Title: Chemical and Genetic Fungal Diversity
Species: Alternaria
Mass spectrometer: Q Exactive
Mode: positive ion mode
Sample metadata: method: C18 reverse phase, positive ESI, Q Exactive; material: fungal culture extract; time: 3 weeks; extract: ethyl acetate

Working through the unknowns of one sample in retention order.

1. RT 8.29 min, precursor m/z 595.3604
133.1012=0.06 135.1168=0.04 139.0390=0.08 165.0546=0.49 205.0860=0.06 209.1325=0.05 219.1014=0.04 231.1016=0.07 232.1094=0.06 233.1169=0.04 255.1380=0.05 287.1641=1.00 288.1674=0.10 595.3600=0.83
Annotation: Ranked ion formulas (unconfirmed): C29H56O10P+ (94% of fragment height); C34H52NaO7+ (94% of fragment height). Top candidate: [M+H]+ of C29H55O10P. If C29H56O10P+: peaks explained: 287.1641 C18H23O3+, 255.1380 C17H19O2+, 233.1169 C14H17O3+, 231.1016 C14H15O3+, 219.1014 C13H15O3+, 209.1325 C16H17+, 205.0860 C12H13O3+, 165.0546 C9H9O3+, 139.0390 C7H7O3+, 135.1168 C10H15+, 133.1012 C10H13+.

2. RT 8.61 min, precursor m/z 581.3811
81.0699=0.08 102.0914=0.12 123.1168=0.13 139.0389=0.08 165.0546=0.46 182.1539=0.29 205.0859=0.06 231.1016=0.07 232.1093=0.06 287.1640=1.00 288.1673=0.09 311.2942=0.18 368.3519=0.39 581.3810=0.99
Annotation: Fragments with one fitting formula: 139.0389 C7H7O3+, 123.1168 C9H15+, 102.0914 C5H12NO+, 81.0699 C6H9+.

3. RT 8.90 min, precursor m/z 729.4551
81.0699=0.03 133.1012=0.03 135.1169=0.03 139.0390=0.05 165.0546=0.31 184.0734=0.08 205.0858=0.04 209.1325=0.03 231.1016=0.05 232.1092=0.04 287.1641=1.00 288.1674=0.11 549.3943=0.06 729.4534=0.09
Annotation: Fragments with one fitting formula: 139.0390 C7H7O3+.

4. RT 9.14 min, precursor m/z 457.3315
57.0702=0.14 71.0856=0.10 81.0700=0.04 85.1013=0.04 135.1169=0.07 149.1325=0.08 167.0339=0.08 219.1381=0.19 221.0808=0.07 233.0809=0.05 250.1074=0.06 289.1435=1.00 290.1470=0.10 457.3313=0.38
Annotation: Ion formula probably C29H45O4+.
Assigned peaks: 457.3313 = C29H45O4+ precursor | 289.1435 = C17H21O4+ | 233.0809 = C13H13O4+ | 221.0808 = C12H13O4+ | 219.1381 = C14H19O2+ | 167.0339 = C8H7O4+ | 149.1325 = C11H17+ | 135.1169 = C10H15+ | 85.1013 = C6H13+ | 81.0700 = C6H9+ | 71.0856 = C5H11+ | 57.0702 = C4H9+

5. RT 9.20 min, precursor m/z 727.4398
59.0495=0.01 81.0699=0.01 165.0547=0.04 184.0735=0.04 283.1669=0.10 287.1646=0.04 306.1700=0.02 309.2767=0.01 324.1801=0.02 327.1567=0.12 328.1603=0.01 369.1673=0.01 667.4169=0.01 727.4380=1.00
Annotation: Fragments with one fitting formula: 81.0699 C6H9+, 59.0495 C3H7O+.

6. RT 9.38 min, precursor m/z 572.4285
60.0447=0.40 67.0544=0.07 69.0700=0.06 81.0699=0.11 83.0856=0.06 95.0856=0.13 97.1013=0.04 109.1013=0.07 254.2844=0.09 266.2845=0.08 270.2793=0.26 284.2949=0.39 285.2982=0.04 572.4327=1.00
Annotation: Ion formula probably C35H58NO5+.
Assigned peaks: 572.4327 = C35H58NO5+ precursor | 284.2949 = C18H38NO+ | 270.2793 = C17H36NO+ | 266.2845 = C18H36N+ | 254.2844 = C17H36N+ | 109.1013 = C8H13+ | 97.1013 = C7H13+ | 95.0856 = C7H11+ | 83.0856 = C6H11+ | 81.0699 = C6H9+ | 69.0700 = C5H9+ | 67.0544 = C5H7+ | 60.0447 = C2H6NO+

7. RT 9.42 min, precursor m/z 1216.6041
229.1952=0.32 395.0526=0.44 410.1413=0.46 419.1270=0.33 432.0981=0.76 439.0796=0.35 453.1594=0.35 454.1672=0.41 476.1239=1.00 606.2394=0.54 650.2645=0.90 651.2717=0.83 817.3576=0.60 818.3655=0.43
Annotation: No annotation.

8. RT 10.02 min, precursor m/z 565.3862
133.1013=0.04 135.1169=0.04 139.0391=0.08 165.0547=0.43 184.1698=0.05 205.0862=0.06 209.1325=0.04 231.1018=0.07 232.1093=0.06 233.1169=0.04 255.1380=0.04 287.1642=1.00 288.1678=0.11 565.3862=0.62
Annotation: Ion formula probably C34H54NaO5+. This ion alone may not settle the call.
Assigned peaks: 565.3862 = C34H54NaO5+ precursor | 287.1642 = C18H23O3+ | 255.1380 = C17H19O2+ | 231.1018 = C14H15O3+ | 209.1325 = C16H17+ | 205.0862 = C12H13O3+ | 165.0547 = C9H9O3+ | 139.0391 = C7H7O3+ | 133.1013 = C10H13+

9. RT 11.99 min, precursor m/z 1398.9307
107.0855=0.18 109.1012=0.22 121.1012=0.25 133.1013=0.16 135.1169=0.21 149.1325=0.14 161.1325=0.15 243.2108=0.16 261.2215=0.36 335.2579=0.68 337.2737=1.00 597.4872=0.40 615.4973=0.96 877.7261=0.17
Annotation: Fragments with one fitting formula: 161.1325 C12H17+, 149.1325 C11H17+, 135.1169 C10H15+, 133.1013 C10H13+, 121.1012 C9H13+, 109.1012 C8H13+, 107.0855 C8H11+.

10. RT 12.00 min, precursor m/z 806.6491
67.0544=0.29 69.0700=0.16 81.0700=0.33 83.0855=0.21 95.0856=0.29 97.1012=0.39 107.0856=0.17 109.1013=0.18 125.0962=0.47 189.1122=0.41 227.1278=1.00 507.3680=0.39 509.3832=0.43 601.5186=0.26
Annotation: Ion formula probably C48H88NO8+.
Assigned peaks: 601.5186 = C39H69O4+ | 509.3832 = C30H53O6+ | 507.3680 = C30H51O6+ | 227.1278 = C12H19O4+ | 189.1122 = C9H17O4+ | 125.0962 = C8H13O+ | 109.1013 = C8H13+ | 107.0856 = C8H11+ | 97.1012 = C7H13+ | 95.0856 = C7H11+ | 83.0855 = C6H11+ | 81.0700 = C6H9+ | 69.0700 = C5H9+ | 67.0544 = C5H7+
